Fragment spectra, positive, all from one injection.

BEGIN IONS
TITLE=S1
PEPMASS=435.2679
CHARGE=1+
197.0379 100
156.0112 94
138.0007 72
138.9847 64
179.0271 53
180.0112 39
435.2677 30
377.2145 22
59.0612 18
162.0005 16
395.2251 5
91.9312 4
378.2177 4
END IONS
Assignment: Fragments with one fitting formula: 59.0612 C2H7N2+. Formula candidates: C24H39N2O3S+ (score 0.15, explains 86%). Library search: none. Observed at 389 s.

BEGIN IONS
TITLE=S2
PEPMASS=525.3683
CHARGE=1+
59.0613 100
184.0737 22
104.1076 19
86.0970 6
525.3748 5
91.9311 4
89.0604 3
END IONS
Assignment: Fragments with one fitting formula: 104.1076 C5H14NO+, 86.0970 C5H12N+, 59.0613 C2H7N2+. Possible markers: 104.1076 (choline). Formula candidates: C25H54N2O7P+ (score 0.14, explains 91%). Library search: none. Observed at 389 s.

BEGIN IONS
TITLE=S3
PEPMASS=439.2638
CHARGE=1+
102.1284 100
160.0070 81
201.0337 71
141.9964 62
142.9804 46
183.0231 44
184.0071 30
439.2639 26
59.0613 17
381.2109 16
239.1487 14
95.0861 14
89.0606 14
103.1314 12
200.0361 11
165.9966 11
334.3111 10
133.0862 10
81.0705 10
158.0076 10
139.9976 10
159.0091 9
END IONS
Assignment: Fragments with one fitting formula: 102.1284 C6H16N+, 95.0861 C7H11+, 89.0606 C4H9O2+, 81.0705 C6H9+, 59.0613 C2H7N2+. Formula: undetermined. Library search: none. Observed at 389 s.

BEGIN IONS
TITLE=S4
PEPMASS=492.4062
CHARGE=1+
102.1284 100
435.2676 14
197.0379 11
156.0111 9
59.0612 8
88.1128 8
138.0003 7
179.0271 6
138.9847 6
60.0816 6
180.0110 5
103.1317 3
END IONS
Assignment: The ion is C30H54NO4+. Likely class: Benzene and substituted derivatives. This scan alone may not settle the call. Confidence 0.93. Observed at 390 s.

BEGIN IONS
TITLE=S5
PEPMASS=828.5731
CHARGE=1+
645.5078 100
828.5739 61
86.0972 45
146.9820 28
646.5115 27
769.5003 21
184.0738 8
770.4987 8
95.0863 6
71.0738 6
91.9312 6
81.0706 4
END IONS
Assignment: Tentatively the lipid PC 35:1;O2 (C43H84NO10P, [M+Na]+). Confidence 0.58. Observed at 390 s.
Annotated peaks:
- m/z 86.0972 C5H12N+
- m/z 95.0863 C7H11+
- m/z 146.9820 C2H5NaO4P+
- m/z 769.5003 C40H75NaO10P+ (loss of C3H9N)
- m/z 770.4987 C39H74NNaO10P+ (loss of C4H10)
- m/z 828.5739 precursor

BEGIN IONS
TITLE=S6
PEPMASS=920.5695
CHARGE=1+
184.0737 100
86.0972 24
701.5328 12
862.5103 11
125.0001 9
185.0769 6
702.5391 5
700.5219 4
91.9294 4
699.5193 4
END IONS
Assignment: Tentative composition C50H83NO12P+. Confidence 0.61. Observed at 392 s.
Annotated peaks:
- m/z 86.0972 C5H12N+
- m/z 125.0001 C2H6O4P+
Chance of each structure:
- CCC=CCC=CCC=CCC=CCC=CCC=CCCC(=O)OCC(COP(=O)(O)OCC[N+](C)(C)C)OC(=O)CCCC=CCC1C(O)CC(O)OC1C=CC(O)CCCCC as [M+H]+ 0.05
- CCC=CCC=CCC=CCC=CCC=CCC=CCCC(=O)OCC(COP(=O)(O)OCC[N+](C)(C)C)OC(=O)CCCCC(=O)CC1C(O)CC(O)C1C=CC(O)CCCCC as [M+H]+ 0.04
- CCC=CCC=CCC=CCC=CCC=CCC=CCCC(=O)OC(COC(=O)CCCC=CCC1C(O)CC(O)OC1C=CC(O)CCCCC)COP(=O)([O-])OCC[N+](C)(C)C as [M+H]+ 0.03
- none of these 0.88

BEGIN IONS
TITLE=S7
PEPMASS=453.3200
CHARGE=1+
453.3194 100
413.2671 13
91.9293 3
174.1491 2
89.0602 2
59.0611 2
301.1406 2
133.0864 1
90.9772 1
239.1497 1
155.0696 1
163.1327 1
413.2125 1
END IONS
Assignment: Tentative composition C24H46NaO6+. This scan alone may not settle the call. Observed at 393 s.

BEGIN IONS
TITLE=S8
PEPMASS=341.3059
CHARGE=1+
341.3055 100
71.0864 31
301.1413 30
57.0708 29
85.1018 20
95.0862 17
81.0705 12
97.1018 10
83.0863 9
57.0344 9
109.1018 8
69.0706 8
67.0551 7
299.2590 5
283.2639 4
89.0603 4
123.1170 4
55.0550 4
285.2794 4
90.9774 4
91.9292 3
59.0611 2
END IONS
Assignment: Probably MG 18:0, C21H42O4, as [M+H-H2O]+. This scan alone may not settle the call. Confidence 0.72. Observed at 393 s.
Annotated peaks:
- m/z 55.0550 C4H7+
- m/z 57.0344 C3H5O+
- m/z 57.0708 C4H9+
- m/z 67.0551 C5H7+
- m/z 69.0706 C5H9+
- m/z 71.0864 C5H11+
- m/z 81.0705 C6H9+
- m/z 83.0863 C6H11+
- m/z 85.1018 C6H13+
- m/z 95.0862 C7H11+
- m/z 97.1018 C7H13+
- m/z 109.1018 C8H13+
- m/z 123.1170 C9H15+
- m/z 283.2639 C18H35O2+ (loss of C3H6O)
- m/z 285.2794 C18H37O2+ (loss of C3H4O)
- m/z 299.2590 C18H35O3+ (loss of C3H6)
- m/z 341.3055 precursor

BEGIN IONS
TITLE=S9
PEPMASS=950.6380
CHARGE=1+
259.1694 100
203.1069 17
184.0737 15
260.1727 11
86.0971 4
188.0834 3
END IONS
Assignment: Tentative composition C56H88NO11+. Confidence 0.51. Observed at 394 s.
Annotated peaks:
- m/z 203.1069 C13H15O2+
- m/z 259.1694 C17H23O2+

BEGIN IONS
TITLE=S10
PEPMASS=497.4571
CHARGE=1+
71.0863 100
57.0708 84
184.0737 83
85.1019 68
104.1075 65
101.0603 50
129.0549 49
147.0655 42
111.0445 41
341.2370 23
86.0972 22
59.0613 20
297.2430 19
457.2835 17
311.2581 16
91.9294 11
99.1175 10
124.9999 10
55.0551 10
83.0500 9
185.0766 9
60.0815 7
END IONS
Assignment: Fragments with one fitting formula: 104.1075 C5H14NO+, 99.1175 C7H15+, 86.0972 C5H12N+, 85.1019 C6H13+, 71.0863 C5H11+, 60.0815 C3H10N+, 59.0613 C2H7N2+, 57.0708 C4H9+, 55.0551 C4H7+. Possible markers: 104.1075 (choline). Formula: undetermined. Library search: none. Observed at 395 s.

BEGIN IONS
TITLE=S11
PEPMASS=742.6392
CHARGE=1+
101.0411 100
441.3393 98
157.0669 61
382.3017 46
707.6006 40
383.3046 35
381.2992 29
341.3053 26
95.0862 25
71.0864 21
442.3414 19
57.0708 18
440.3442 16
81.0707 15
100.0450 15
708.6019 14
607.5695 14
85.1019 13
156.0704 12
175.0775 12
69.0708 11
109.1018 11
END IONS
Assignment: Fragments with one fitting formula: 109.1018 C8H13+, 95.0862 C7H11+, 85.1019 C6H13+, 81.0707 C6H9+, 71.0864 C5H11+, 69.0708 C5H9+, 57.0708 C4H9+. Formula: undetermined. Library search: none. Observed at 396 s.

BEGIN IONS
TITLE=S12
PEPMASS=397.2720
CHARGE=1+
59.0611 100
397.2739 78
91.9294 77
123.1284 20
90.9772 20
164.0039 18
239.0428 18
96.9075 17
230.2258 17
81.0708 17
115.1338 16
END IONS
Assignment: The ion is C21H42KO4+. Another ion of the same compound would help confirm this. Some main peaks are unassigned, so the spectrum may be mixed. Observed at 396 s.

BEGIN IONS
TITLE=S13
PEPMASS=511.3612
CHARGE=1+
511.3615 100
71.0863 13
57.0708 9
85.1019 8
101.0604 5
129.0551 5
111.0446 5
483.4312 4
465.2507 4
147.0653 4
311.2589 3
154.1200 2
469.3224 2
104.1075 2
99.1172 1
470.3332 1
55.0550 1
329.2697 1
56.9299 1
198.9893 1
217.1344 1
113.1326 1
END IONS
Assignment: Fragments with one fitting formula: 113.1326 C8H17+, 104.1075 C5H14NO+, 99.1172 C7H15+, 85.1019 C6H13+, 71.0863 C5H11+, 57.0708 C4H9+, 55.0550 C4H7+. Formula: undetermined. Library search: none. Observed at 397 s.

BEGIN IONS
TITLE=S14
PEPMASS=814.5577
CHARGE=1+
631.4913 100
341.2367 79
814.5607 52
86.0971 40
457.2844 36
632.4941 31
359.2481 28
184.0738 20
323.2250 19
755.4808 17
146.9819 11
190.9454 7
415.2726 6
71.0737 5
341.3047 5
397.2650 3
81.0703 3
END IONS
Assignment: Tentatively the lipid PC 34:1;O2 (C42H82NO10P, [M+Na]+). Confidence 0.53. Observed at 398 s.
Annotated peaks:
- m/z 86.0971 C5H12N+
- m/z 146.9819 C2H5NaO4P+
- m/z 323.2250 C19H31O4+
- m/z 341.3047 C21H41O3+
- m/z 814.5607 precursor

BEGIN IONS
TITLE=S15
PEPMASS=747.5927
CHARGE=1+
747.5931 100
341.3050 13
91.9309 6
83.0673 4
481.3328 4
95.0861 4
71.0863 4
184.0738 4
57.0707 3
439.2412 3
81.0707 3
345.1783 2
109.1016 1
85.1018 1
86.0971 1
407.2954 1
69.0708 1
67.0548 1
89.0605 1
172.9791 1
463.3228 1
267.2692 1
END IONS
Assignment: Fragments with one fitting formula: 109.1016 C8H13+, 95.0861 C7H11+, 89.0605 C4H9O2+, 86.0971 C5H12N+, 85.1018 C6H13+, 81.0707 C6H9+, 71.0863 C5H11+, 69.0708 C5H9+, 67.0548 C5H7+, 57.0707 C4H9+. Formula: undetermined. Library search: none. Observed at 398 s.

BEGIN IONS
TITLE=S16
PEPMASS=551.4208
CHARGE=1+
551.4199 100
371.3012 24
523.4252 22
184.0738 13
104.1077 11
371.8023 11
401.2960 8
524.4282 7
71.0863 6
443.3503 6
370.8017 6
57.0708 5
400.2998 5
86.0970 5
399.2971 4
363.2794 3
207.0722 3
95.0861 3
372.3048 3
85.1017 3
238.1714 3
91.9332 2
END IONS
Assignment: Tentative composition C28H60N2O6P+. This scan alone may not settle the call. Observed at 399 s.

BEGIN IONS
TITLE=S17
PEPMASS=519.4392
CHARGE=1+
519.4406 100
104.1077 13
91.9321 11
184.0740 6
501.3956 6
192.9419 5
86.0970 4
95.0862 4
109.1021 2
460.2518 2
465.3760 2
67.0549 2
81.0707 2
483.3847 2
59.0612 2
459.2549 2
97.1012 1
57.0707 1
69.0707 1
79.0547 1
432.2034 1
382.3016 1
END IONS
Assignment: Fragments with one fitting formula: 109.1021 C8H13+, 104.1077 C5H14NO+, 97.1012 C7H13+, 95.0862 C7H11+, 86.0970 C5H12N+, 81.0707 C6H9+, 79.0547 C6H7+, 69.0707 C5H9+, 67.0549 C5H7+, 59.0612 C2H7N2+, 57.0707 C4H9+. Possible markers: 104.1077 (choline). Formula: undetermined. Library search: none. Observed at 399 s.

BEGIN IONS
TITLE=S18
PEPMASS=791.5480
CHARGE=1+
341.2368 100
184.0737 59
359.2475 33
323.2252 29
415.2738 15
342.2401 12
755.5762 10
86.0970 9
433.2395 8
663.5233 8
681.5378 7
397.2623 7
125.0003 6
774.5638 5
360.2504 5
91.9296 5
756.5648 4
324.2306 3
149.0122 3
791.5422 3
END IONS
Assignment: Neutral losses: HCl to 755.5762. Fragments with one fitting formula: 86.0970 C5H12N+. Formula: undetermined. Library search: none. Observed at 400 s.

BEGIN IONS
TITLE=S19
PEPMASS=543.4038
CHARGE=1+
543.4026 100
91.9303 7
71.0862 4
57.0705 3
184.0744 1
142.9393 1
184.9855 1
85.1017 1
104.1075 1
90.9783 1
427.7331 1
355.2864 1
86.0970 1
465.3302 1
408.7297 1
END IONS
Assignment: Fragments with one fitting formula: 104.1075 C5H14NO+, 86.0970 C5H12N+, 85.1017 C6H13+, 71.0862 C5H11+, 57.0705 C4H9+. Formula: undetermined. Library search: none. Observed at 404 s.

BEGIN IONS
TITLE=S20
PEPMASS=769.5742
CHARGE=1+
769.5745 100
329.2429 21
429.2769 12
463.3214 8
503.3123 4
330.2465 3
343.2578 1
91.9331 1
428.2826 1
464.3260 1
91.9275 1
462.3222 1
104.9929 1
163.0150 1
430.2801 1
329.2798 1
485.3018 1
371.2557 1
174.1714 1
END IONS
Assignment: Tentative composition C42H83NaO8P+. Another ion of the same compound would help confirm this. Confidence 0.68. Observed at 404 s.
Annotated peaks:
- m/z 485.3018 C24H47NaO6P+
- m/z 769.5745 precursor

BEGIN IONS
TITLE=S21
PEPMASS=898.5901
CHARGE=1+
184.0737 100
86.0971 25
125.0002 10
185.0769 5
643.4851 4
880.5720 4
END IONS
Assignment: Probably PC 44:10;O, C52H84NO9P, as [M+H]+. Confidence 0.84. Observed at 405 s.
Annotated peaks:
- m/z 86.0971 C5H12N+
- m/z 125.0002 C2H6O4P+

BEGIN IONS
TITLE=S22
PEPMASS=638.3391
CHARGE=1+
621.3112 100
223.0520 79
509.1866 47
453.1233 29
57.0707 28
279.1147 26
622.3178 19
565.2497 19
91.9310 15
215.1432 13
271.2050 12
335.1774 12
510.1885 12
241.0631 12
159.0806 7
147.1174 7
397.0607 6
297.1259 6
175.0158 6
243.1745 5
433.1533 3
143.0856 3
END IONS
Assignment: Tentative composition C33H54NO7P2+. Confidence 0.67. Observed at 405 s.
Annotated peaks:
- m/z 57.0707 C4H9+
- m/z 147.1174 C11H15+
- m/z 159.0806 C11H11O+
- m/z 175.0158 C6H8O4P+
- m/z 215.1432 C15H19O+
- m/z 241.0631 C11H14O4P+
- m/z 243.1745 C17H23O+
- m/z 271.2050 C19H27O+
- m/z 297.1259 C15H22O4P+
- m/z 397.0607 C17H19O7P2+
- m/z 453.1233 C21H27O7P2+ (loss of C12H27N)
- m/z 509.1866 C25H35O7P2+ (loss of C8H19N)
- m/z 565.2497 C29H43O7P2+ (loss of C4H11N)
- m/z 621.3112 C33H51O7P2+ (loss of NH3)
- m/z 622.3178 C33H52O7P2+•
Chance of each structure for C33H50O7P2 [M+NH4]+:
- CC(C)(C)c1ccc(OP2OCC3(CO2)COP(=O)(Oc2ccc(C(C)(C)C)cc2C(C)(C)C)OC3)c(C(C)(C)C)c1 0.45
- none of these 0.55

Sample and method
Organism or sample type: Homo sapiens
Mass spectrometer: Q-Exactive
Preparation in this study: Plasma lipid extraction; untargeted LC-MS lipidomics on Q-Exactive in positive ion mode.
Material: plasma
Method: positive mode LC-MS, Q-Exactive
Clinical group: normal control
Study: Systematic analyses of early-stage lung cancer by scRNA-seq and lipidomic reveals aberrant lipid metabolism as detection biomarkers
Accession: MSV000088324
